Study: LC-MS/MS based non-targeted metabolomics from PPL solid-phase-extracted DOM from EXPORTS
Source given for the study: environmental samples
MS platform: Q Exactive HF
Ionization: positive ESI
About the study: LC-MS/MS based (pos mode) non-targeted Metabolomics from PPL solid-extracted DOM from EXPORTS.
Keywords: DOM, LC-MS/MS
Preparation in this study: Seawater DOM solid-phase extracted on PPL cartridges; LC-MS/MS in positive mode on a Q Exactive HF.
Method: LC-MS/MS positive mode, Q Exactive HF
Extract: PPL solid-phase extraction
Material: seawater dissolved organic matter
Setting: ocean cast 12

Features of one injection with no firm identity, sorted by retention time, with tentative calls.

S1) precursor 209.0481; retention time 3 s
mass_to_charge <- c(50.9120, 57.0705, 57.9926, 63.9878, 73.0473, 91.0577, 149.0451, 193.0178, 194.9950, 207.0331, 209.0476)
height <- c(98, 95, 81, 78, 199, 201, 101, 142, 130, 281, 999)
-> Reads as siloxane background ion.

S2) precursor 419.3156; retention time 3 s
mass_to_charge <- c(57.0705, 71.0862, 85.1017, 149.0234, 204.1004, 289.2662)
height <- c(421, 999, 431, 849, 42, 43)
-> C26H43O4+; most likely C26H42O4 as [M+H]+. No structure assigned. Likely class: Benzene and substituted derivatives.
Peak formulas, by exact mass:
m/z 57.0705 C4H9+
m/z 71.0862 C5H11+
m/z 85.1017 C6H13+
m/z 149.0234 C8H5O3+
Candidates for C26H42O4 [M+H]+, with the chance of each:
Diisononyl phthalate, CC(C)CCCCCCOC(=O)c1ccccc1C(=O)OCCCCCCC(C)C, p=0.30
Bis(3,5,5-trimethylhexyl) phthalate, CC(CCOC(=O)c1ccccc1C(=O)OCCC(C)CC(C)(C)C)CC(C)(C)C, p=0.05
bis(2,4-dimethylheptyl) benzene-1,2-dicarboxylate, CCCC(C)CC(C)COC(=O)c1ccccc1C(=O)OCC(C)CC(C)CCC, p=0.03
something else, p=0.62

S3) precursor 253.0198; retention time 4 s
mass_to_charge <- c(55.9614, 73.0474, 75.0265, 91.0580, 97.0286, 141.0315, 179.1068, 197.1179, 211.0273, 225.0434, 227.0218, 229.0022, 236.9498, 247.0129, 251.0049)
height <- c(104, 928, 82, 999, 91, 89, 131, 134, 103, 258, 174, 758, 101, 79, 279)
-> Probably not a sample metabolite as such: iron adduct ion, FeC7H17O4S+.

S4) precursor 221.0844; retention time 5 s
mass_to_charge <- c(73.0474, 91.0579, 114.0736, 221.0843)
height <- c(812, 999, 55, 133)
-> Reads as metal adduct ion.

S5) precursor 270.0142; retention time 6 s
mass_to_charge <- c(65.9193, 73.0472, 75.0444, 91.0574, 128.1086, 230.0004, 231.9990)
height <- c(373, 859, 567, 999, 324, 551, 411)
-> Reads as siloxane background ion. A better scan would help confirm this.

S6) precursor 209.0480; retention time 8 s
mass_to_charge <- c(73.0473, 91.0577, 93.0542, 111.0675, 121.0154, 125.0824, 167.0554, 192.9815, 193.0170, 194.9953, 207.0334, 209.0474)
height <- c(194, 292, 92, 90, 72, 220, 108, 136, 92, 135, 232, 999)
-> Reads as metal adduct ion.

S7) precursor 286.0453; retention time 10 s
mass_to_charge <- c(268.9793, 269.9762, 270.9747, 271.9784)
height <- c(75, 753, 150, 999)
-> Reads as inorganic or metal-containing ion. A better scan would help confirm this.

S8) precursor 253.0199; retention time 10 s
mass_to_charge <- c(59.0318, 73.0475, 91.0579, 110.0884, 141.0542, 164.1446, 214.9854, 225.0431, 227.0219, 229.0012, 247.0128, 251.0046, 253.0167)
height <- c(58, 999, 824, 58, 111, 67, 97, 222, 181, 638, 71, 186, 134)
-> Probably not a sample metabolite as such: iron adduct ion, FeC7H17O4S+.
